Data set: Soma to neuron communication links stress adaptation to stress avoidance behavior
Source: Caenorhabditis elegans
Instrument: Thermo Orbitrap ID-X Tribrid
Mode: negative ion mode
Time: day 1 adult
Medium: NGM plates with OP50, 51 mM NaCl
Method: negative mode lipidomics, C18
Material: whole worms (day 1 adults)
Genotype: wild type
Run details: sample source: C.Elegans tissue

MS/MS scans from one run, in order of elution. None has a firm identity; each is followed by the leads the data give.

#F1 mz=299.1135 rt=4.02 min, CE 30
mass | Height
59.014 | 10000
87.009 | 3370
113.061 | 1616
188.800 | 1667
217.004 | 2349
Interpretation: Best ion formula, uncertain: C14H19O7-. Estimated probability 0.85. The spectrum may be mixed.
Annotated peaks: 113.061 = C6H9O2-; 87.009 = C3H3O3-; 59.014 = C2H3O2-

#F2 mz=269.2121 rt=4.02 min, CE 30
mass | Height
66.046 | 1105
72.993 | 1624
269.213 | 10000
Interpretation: Best ion formula, uncertain: C16H29O3-. A better scan would help confirm this. Estimated probability 0.81. The spectrum may be mixed.
Annotated peaks: 269.213 = C16H29O3- (precursor); 72.993 = C2HO3-

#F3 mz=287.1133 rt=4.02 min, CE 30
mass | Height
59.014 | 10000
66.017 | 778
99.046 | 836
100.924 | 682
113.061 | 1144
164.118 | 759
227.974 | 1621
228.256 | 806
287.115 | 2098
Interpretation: Best ion formula, uncertain: C13H19O7-. Estimated probability 0.56. The spectrum may be mixed.
Annotated peaks: 287.115 = C13H19O7- (precursor); 113.061 = C6H9O2-; 99.046 = C5H7O2-; 59.014 = C2H3O2-

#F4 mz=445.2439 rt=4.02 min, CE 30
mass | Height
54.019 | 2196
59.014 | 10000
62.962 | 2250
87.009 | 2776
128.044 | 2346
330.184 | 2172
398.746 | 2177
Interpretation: Best ion formula, uncertain: C22H37O9-. A better scan would help confirm this. Estimated probability 0.83. The spectrum may be mixed.
Annotated peaks: 330.184 = C20H26O4-•; 87.009 = C3H3O3-; 59.014 = C2H3O2-

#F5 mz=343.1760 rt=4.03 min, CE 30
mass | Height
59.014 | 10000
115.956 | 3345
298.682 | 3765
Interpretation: Best ion formula, uncertain: C17H27O7-. Estimated probability 0.78. The spectrum may be mixed.
Annotated peaks: 59.014 = C2H3O2-

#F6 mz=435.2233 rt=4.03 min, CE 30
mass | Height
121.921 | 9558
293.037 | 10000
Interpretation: Ion formula C20H35O10-; adduct and structure open. A better scan would help confirm this. The spectrum may be mixed.

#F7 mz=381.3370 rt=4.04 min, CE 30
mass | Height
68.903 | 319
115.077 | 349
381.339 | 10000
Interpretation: Likely formula C24H46O3 ([M-H]-, ion C24H45O3-). A better scan would help confirm this. Estimated probability 0.75.
Annotated peaks: 381.339 = C24H45O3- (precursor); 115.077 = C6H11O2-

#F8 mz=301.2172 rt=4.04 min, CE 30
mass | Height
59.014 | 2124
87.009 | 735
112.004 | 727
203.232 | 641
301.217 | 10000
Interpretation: Best ion formula, uncertain: C20H29O2-. Estimated probability 0.64.
Annotated peaks: 301.217 = C20H29O2- (precursor); 59.014 = C2H3O2-

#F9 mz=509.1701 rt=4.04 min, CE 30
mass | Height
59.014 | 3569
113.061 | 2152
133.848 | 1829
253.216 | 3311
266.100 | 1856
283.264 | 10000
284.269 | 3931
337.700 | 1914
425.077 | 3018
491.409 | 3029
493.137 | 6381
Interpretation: No confident formula. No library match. The spectrum may be mixed.

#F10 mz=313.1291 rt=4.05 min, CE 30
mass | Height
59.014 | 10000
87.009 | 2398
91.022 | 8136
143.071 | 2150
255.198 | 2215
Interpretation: Best ion formula, uncertain: C15H21O7-. A better scan would help confirm this. Estimated probability 0.84. The spectrum may be mixed.
Annotated peaks: 143.071 = C7H11O3-; 87.009 = C3H3O3-; 59.014 = C2H3O2-

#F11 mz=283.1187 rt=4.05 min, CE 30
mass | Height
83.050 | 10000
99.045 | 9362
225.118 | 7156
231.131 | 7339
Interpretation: Best ion formula, uncertain: C14H19O6-. Estimated probability 0.82. The spectrum may be mixed.
Annotated peaks: 99.045 = C5H7O2-; 83.050 = C5H7O-

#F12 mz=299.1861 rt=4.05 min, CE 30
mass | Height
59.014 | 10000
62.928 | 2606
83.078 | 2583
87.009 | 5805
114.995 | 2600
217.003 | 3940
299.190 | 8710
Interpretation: Best ion formula, uncertain: C16H27O5-. Estimated probability 0.57. The spectrum may be mixed.
Annotated peaks: 299.190 = C16H27O5- (precursor); 87.009 = C3H3O3-; 59.014 = C2H3O2-

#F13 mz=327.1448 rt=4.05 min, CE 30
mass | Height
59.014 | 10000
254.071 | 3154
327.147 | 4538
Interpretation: Best ion formula, uncertain: C16H23O7-. A better scan would help confirm this. Estimated probability 0.83. The spectrum may be mixed.
Annotated peaks: 327.147 = C16H23O7- (precursor); 59.014 = C2H3O2-

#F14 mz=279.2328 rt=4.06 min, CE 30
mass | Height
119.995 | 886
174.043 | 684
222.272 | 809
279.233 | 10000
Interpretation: Best ion formula, uncertain: C18H31O2-. A better scan would help confirm this.

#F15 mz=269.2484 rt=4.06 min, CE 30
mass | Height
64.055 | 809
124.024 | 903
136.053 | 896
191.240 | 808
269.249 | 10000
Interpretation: Best ion formula, uncertain: C17H33O2-. A better scan would help confirm this. The spectrum may be mixed.

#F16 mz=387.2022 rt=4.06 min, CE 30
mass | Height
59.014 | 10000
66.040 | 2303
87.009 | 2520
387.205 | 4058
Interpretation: Best ion formula, uncertain: C19H31O8-. Estimated probability 0.86. The spectrum may be mixed.
Annotated peaks: 387.205 = C19H31O8- (precursor); 87.009 = C3H3O3-; 59.014 = C2H3O2-

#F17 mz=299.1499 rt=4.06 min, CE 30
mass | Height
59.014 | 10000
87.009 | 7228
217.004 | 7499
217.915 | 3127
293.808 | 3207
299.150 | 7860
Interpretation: Best ion formula, uncertain: C15H23O6-. This ion alone may not settle the call. Estimated probability 0.75. The spectrum may be mixed.
Annotated peaks: 299.150 = C15H23O6- (precursor); 87.009 = C3H3O3-; 59.014 = C2H3O2-

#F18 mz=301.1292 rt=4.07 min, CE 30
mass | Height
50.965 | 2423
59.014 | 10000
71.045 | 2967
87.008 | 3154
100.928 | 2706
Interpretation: Best ion formula, uncertain: C14H21O7-. Estimated probability 0.64. The spectrum may be mixed.
Annotated peaks: 87.008 = C3H3O3-; 59.014 = C2H3O2-

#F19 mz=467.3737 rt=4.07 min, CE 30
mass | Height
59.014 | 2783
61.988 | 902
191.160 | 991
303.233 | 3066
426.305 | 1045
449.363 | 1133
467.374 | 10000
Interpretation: Best ion formula, uncertain: C28H51O5-. A better scan would help confirm this. The spectrum may be mixed.

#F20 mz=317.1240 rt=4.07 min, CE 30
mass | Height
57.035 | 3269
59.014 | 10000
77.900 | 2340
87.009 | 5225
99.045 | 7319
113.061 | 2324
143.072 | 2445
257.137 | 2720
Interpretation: Best ion formula, uncertain: C14H21O8-. Estimated probability 0.57. The spectrum may be mixed.
Annotated peaks: 143.072 = C7H11O3-; 113.061 = C6H9O2-; 99.045 = C5H7O2-; 87.009 = C3H3O3-; 59.014 = C2H3O2-; 57.035 = C3H5O-

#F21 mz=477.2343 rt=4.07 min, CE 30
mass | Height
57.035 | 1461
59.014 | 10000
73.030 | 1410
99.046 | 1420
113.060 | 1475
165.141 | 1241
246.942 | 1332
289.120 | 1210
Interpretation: Best ion formula, uncertain: C22H37O11-. Estimated probability 0.86. The spectrum may be mixed.
Annotated peaks: 113.060 = C6H9O2-; 99.046 = C5H7O2-; 73.030 = C3H5O2-; 59.014 = C2H3O2-; 57.035 = C3H5O-

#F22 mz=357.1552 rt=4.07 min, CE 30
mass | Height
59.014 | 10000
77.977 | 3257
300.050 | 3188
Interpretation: Best ion formula, uncertain: C17H25O8-. Estimated probability 0.79. The spectrum may be mixed.
Annotated peaks: 59.014 = C2H3O2-

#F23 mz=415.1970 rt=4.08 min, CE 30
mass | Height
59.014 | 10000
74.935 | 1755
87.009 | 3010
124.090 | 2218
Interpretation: Ion formula C20H31O9-; adduct and structure open. A better scan would help confirm this. Estimated probability 0.94.
Annotated peaks: 87.009 = C3H3O3-; 59.014 = C2H3O2-

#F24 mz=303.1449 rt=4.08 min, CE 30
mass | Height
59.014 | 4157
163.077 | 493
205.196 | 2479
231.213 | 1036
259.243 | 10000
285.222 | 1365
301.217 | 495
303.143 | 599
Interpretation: Best ion formula, uncertain: C14H23O7-. A better scan would help confirm this. The spectrum may be mixed.

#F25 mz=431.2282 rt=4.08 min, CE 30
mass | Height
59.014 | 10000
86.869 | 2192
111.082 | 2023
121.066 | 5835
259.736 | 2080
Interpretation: Ion formula C21H35O9-; adduct and structure open. A better scan would help confirm this. Estimated probability 0.95. The spectrum may be mixed.
Annotated peaks: 121.066 = C8H9O-; 111.082 = C7H11O-; 59.014 = C2H3O2-

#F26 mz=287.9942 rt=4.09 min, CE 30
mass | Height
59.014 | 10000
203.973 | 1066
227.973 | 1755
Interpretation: Neutral losses: C2H4O2 to 227.973. Ranked ion formulas (unconfirmed): C8H8N3O5P2- (score 0.26, explains 77%). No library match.

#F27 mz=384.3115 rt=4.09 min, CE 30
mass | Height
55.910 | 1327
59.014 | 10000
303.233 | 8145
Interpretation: Likely formula C22H43NO4 ([M-H]-, ion C22H42NO4-). Estimated probability 0.70.
Annotated peaks: 303.233 = C20H31O2- loss of C2H11NO2; 59.014 = C2H3O2-

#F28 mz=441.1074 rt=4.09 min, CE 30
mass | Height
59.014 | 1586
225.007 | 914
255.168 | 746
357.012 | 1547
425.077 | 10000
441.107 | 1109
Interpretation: Ranked ion formulas (unconfirmed): C16H25O12S- (score 0.35, explains 88%). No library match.

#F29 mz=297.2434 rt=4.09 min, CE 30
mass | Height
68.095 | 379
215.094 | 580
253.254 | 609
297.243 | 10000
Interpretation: Likely formula C18H34O3 ([M-H]-, ion C18H33O3-).
